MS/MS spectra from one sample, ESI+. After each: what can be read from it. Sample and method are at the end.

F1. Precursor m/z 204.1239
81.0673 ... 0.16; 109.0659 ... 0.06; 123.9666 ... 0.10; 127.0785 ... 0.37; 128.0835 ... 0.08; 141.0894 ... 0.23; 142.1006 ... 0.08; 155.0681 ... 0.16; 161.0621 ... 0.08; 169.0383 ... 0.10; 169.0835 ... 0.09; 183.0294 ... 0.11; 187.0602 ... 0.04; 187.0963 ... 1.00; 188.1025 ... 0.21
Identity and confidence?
Ion formula probably C9H18NO4+. It comes off at 2.5 min.
Fragment ions: 187.0963: C9H15O4+ (loss of NH3); 141.0894: C8H13O2+ (loss of CH5NO2); 109.0659: C7H9O+ (loss of C2H9NO3)

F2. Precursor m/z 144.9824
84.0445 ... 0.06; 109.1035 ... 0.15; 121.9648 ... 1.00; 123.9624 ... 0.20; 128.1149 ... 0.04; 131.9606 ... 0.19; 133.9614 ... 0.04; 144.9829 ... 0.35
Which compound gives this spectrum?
Reads as inorganic or metal-containing ion. It comes off at 2.6 min.

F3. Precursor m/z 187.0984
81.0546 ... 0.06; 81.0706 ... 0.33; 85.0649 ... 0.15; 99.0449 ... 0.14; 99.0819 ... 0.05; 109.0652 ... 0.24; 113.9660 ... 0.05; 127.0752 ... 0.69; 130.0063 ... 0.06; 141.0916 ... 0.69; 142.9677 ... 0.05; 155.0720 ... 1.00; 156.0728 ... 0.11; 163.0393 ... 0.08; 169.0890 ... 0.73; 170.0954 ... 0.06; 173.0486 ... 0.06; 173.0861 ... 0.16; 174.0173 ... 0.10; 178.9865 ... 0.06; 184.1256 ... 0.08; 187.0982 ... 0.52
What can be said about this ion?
Mass differences fit CH4O to 155.0720, CH2O2 to 141.0916. No confident formula. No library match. It comes off at 2.6 min.

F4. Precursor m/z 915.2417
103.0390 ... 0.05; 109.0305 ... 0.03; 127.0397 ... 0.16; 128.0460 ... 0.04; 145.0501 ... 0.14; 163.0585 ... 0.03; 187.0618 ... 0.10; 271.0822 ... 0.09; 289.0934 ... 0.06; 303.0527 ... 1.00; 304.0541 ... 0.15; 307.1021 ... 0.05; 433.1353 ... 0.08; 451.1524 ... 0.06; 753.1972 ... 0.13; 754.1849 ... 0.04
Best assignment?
Likely formula C39H46O25 ([M+H]+, ion C39H47O25+). It comes off at 2.6 min.
Fragment ions: 451.1524: C29H23O5+; 433.1353: C18H25O12+; 307.1021: C12H19O9+; 303.0527: C8H15O12+; 289.0934: C12H17O8+; 271.0822: C12H15O7+; 145.0501: C6H9O4+; 127.0397: C6H7O3+; 103.0390: C4H7O3+

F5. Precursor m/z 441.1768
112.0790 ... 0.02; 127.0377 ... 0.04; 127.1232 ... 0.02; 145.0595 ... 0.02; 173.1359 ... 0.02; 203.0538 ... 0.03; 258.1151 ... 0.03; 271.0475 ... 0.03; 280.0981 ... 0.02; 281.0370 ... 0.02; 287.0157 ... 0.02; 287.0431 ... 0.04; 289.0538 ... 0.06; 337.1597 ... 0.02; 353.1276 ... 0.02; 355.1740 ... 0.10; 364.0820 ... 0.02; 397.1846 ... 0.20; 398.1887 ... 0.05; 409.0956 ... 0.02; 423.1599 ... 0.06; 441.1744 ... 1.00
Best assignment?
Ion formula probably C19H30NaO10+. A better scan would help confirm this. It comes off at 2.6 min.
Fragment ions: 441.1744: C19H30NaO10+ (precursor); 423.1599: C19H28NaO9+ (loss of H2O); 397.1846: C18H30NaO8+ (loss of CO2); 337.1597: C16H26NaO6+; 127.0377: C6H7O3+

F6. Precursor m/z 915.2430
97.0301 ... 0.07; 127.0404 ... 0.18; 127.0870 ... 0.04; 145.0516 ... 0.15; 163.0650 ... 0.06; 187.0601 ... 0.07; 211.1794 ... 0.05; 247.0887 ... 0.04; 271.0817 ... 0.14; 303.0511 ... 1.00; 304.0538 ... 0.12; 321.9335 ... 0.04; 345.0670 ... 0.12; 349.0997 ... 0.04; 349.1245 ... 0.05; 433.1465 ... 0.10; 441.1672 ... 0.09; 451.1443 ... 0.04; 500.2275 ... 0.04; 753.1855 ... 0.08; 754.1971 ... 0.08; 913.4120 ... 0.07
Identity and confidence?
Likely formula C39H46O25 ([M+H]+, ion C39H47O25+). It comes off at 2.6 min.
Fragment ions: 753.1855: C33H37O20+; 441.1672: C28H25O5+; 433.1465: C22H25O9+; 303.0511: C15H11O7+; 271.0817: C12H15O7+; 187.0601: C8H11O5+

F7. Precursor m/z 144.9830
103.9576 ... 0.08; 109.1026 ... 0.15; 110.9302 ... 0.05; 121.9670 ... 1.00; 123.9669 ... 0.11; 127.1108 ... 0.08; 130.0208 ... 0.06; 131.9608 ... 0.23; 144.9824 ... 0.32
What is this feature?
Reads as inorganic or metal-containing ion. It comes off at 2.6 min.

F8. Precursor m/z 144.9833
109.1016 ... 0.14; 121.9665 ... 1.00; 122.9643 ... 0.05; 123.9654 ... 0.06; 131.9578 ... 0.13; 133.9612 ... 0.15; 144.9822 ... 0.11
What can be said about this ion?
Ion formula probably C5H2N2NaS+. A better scan would help confirm this. Much of the strong signal is not assigned to this ion. It comes off at 2.6 min.

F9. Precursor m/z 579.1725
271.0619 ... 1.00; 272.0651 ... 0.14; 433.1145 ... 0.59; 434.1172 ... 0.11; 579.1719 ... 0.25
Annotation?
The ion is C27H31O14+. It comes off at 2.6 min.

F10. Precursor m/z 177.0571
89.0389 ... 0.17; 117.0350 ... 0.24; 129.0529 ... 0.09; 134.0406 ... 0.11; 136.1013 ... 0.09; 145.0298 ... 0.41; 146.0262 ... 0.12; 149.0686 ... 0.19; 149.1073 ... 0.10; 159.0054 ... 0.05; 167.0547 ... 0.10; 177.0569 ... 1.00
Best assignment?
Mass differences fit CH4O to 145.0298, CH4S to 129.0529, C2H4O2 to 117.0350. No confident formula. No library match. It comes off at 2.7 min.

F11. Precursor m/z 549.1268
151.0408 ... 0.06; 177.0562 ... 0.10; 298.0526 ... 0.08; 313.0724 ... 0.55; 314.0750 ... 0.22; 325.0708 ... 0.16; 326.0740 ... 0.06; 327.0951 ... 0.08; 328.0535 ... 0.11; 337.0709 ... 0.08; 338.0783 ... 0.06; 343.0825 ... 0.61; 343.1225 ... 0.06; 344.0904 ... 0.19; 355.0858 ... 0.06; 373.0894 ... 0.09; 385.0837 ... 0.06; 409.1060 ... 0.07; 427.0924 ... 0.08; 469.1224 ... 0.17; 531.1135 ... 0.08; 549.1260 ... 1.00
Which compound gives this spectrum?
Ion formula probably C25H25O14+. It comes off at 2.7 min.
Fragment ions: 549.1260: C25H25O14+ (precursor); 531.1135: C25H23O13+ (loss of H2O); 373.0894: C19H17O8+; 343.0825: C18H15O7+; 337.0709: C19H13O6+; 325.0708: C18H13O6+; 313.0724: C17H13O6+

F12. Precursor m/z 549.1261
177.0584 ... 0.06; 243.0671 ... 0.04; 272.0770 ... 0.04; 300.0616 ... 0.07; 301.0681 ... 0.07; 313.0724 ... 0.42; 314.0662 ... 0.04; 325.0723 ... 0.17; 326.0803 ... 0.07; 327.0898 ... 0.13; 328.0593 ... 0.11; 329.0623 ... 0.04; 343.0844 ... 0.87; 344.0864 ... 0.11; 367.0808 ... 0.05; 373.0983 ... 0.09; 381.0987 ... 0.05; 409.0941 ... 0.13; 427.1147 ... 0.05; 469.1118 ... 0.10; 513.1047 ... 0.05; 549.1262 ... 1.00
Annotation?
Likely formula C25H24O14 ([M+H]+, ion C25H25O14+). It comes off at 2.7 min.

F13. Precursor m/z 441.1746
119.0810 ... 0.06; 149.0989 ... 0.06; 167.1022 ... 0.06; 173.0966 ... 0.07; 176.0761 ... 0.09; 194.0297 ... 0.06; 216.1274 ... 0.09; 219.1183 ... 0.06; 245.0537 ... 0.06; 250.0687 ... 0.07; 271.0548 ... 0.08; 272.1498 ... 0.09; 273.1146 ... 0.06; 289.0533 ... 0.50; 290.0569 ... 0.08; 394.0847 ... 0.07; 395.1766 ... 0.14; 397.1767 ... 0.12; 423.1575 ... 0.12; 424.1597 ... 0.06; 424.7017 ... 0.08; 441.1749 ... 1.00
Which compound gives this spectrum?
Ion formula probably C19H30NaO10+. A better scan would help confirm this. It comes off at 2.7 min.

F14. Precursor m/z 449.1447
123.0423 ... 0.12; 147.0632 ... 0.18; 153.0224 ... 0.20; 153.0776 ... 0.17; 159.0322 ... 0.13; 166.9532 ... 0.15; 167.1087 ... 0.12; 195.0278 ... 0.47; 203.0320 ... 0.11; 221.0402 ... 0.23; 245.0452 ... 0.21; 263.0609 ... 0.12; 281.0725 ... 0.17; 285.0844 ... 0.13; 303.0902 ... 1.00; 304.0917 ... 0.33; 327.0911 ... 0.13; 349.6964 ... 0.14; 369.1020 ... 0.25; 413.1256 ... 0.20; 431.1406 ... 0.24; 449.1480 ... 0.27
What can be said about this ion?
Ion formula probably C22H25O10+. Possibly formed in the source. It comes off at 2.8 min.

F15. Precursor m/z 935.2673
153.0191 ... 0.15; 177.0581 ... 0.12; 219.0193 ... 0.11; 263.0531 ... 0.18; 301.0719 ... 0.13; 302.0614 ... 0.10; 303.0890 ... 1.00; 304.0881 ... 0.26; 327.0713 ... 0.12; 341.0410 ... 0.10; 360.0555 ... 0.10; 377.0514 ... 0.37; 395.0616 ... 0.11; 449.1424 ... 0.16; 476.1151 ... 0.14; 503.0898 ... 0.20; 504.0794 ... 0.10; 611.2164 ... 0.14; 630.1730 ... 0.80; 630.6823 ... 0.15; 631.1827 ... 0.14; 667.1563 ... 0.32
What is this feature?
Ion formula probably C39H51O26+. It comes off at 2.8 min.
Fragment ions: 667.1563: C22H35O23+; 631.1827: C27H35O17+; 611.2164: C25H39O17+; 449.1424: C22H25O10+; 395.0616: C17H15O11+; 377.0514: C17H13O10+; 327.0713: C14H15O9+; 303.0890: C9H19O11+; 301.0719: C16H13O6+; 263.0531: C13H11O6+; 153.0191: C7H5O4+

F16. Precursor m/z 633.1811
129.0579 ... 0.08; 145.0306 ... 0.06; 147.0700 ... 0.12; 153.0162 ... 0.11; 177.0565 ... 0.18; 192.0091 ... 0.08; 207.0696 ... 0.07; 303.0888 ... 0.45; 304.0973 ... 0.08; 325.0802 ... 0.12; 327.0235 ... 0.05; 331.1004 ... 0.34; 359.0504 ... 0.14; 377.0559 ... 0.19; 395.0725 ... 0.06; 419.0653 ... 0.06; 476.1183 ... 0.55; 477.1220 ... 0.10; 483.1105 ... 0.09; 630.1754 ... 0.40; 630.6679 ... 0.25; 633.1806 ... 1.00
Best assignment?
[M+Na]+ of C28H34O15; a weak lead is Neohesperidin, COc1ccc(C2CC(=O)c3c(O)cc(OC4OC(CO)C(O)C(O)C4OC4OC(C)C(O)C(O)C4O)cc3O2)cc1O or something close to it. A better scan would help confirm this. It comes off at 2.8 min.
Fragment ions: 633.1806: C28H34NaO15+ (precursor); 395.0725: C19H16NaO8+; 303.0888: C9H19O11+; 153.0162: C5H6NaO4+
Chance of each structure for C28H34O15 [M+Na]+: 0.09 Hesperidin, COc1ccc(C2CC(=O)c3c(O)cc(OC4OC(COC5OC(C)C(O)C(O)C5O)C(O)C(O)C4O)cc3O2)cc1O; 0.05 COc1ccc(C2CC(=O)c3c(O)cc(OC4OCC(O)(COC5OC(C)C(O)C(O)C5O)C(O)C4O)cc3O2)cc1O; 0.04 Clematin, COc1cc(C2CC(=O)c3c(O)cc(OC4OC(COC5OC(C)C(O)C(O)C5O)C(O)C(O)C4O)cc3O2)ccc1O; 0.04 Neohesperidin, COc1ccc(C2CC(=O)c3c(O)cc(OC4OC(CO)C(O)C(O)C4OC4OC(C)C(O)C(O)C4O)cc3O2)cc1O; 0.04 COc1c(O)cc(C2CC(=O)c3ccc(OC4OC(COC5OC(C)C(O)C(O)C5O)C(O)C(O)C4O)cc3O2)cc1O; 0.74 not listed

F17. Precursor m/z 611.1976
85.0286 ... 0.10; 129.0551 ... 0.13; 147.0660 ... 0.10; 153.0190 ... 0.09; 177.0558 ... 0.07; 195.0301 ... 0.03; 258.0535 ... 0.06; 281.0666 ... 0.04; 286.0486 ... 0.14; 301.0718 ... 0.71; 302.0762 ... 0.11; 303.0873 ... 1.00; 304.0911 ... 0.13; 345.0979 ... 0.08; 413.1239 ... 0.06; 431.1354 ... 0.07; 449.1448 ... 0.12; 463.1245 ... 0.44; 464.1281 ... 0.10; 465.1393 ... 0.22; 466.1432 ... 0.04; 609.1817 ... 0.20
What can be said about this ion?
[M+H]+ of C28H34O15; a weak lead is Hesperidin, COc1ccc(C2CC(=O)c3c(O)cc(OC4OC(COC5OC(C)C(O)C(O)C5O)C(O)C(O)C4O)cc3O2)cc1O or something close to it. Likely class: Flavonoids. It comes off at 2.8 min.
Fragment ions: 465.1393: C22H25O11+; 463.1245: C22H23O11+; 449.1448: C22H25O10+; 413.1239: C22H21O8+; 345.0979: C18H17O7+; 303.0873: C16H15O6+; 301.0718: C16H13O6+; 153.0190: C7H5O4+; 147.0660: C6H11O4+; 129.0551: C6H9O3+; 85.0286: C4H5O2+
Chance of each structure for C28H34O15 [M+H]+: 0.66 Hesperidin, COc1ccc(C2CC(=O)c3c(O)cc(OC4OC(COC5OC(C)C(O)C(O)C5O)C(O)C(O)C4O)cc3O2)cc1O; 0.04 Clematin, COc1cc(C2CC(=O)c3c(O)cc(OC4OC(COC5OC(C)C(O)C(O)C5O)C(O)C(O)C4O)cc3O2)ccc1O; 0.04 Neohesperidin, COc1ccc(C2CC(=O)c3c(O)cc(OC4OC(CO)C(O)C(O)C4OC4OC(C)C(O)C(O)C4O)cc3O2)cc1O; 0.03 COc1ccc(C=CC(=O)c2c(O)cc(OC3OC(CO)C(O)C(O)C3OC3OC(C)C(O)C(O)C3O)cc2O)cc1O; 0.23 not listed

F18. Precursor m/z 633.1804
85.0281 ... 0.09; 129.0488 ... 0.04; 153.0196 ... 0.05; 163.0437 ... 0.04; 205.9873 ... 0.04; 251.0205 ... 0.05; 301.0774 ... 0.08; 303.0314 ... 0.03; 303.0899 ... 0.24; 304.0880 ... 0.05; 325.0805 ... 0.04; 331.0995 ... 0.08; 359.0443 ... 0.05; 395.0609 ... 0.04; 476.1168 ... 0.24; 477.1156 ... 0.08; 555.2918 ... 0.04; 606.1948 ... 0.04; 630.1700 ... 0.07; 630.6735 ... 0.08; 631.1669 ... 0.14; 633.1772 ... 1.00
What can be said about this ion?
Ion formula probably C28H34NaO15+. It comes off at 2.8 min.
Fragment ions: 633.1772: C28H34NaO15+ (precursor); 477.1156: C26H21O9+; 303.0899: C9H19O11+; 301.0774: C9H17O11+; 85.0281: C4H5O2+

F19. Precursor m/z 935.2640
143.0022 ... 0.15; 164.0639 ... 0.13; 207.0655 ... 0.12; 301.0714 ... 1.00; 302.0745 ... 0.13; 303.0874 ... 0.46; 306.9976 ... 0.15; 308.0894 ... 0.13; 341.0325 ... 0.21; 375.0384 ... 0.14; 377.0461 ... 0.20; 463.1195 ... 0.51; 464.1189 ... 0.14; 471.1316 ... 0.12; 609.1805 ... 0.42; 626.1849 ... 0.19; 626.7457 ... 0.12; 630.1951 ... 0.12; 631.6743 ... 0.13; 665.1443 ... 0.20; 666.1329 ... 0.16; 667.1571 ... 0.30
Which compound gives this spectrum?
Ion formula probably C39H51O26+. It comes off at 2.8 min.
Fragment ions: 667.1571: C22H35O23+; 665.1443: C22H33O23+; 375.0384: C10H15O15+; 341.0325: C10H13O13+; 303.0874: C16H15O6+; 301.0714: C16H13O6+; 207.0655: C11H11O4+
Chance of each structure for C39H50O26 [M+H]+: 0.10 COc1c(O)cc2c(=O)c(-c3ccccc3OC3OC(CO)C(O)(C4OCC(O)C(O)C4O)C(O)(OC4OC(CO)C(O)C(O)C4O)C3O)coc2c1OC1OC(CO)C(O)C(O)C1O; 0.90 not listed

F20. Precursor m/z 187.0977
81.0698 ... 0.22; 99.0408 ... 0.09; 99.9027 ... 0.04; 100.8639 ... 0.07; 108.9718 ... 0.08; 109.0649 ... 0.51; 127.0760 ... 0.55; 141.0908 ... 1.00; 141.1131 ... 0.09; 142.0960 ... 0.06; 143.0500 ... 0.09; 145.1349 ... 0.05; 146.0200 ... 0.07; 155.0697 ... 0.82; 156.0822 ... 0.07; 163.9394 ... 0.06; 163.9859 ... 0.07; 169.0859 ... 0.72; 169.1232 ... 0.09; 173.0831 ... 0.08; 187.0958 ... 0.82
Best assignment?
Likely formula C9H14O4 ([M+H]+, ion C9H15O4+). It comes off at 2.8 min.
Fragment ions: 187.0958: C9H15O4+ (precursor); 169.0859: C9H13O3+ (loss of H2O); 155.0697: C8H11O3+ (loss of CH4O); 141.0908: C8H13O2+ (loss of CH2O2); 127.0760: C7H11O2+ (loss of C2H4O2); 109.0649: C7H9O+ (loss of C2H6O3); 81.0698: C6H9+

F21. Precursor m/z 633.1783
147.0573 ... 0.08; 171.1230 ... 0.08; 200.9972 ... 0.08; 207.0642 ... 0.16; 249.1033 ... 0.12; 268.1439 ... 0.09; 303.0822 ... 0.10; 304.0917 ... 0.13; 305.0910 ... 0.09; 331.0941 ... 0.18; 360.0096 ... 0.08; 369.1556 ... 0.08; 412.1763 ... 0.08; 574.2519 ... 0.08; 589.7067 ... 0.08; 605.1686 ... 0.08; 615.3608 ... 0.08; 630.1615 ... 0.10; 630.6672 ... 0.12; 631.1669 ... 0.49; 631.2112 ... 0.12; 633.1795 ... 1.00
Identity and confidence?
The ion is C28H34NaO15+. A better scan would help confirm this. It comes off at 2.8 min.

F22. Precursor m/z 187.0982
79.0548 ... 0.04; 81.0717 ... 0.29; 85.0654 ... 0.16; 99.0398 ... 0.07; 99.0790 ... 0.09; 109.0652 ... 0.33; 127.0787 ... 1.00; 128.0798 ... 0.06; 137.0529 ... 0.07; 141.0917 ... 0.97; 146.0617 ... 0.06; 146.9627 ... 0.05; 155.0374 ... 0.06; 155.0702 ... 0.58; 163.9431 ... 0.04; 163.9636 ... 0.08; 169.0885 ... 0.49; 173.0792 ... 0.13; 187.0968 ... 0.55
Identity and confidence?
Likely formula C9H14O4 ([M+H]+, ion C9H15O4+). It comes off at 2.8 min.
Fragment ions: 187.0968: C9H15O4+ (precursor); 173.0792: C8H13O4+ (loss of CH2); 155.0702: C8H11O3+ (loss of CH4O); 141.0917: C8H13O2+ (loss of CH2O2); 109.0652: C7H9O+ (loss of C2H6O3); 99.0790: C6H11O+ (loss of C3H4O3); 85.0654: C5H9O+

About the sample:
Species: Citrus sinensis
Instrument: maXis 4G
Extract: ethanol
Material: leaf
Strain: Valencia orange
Project: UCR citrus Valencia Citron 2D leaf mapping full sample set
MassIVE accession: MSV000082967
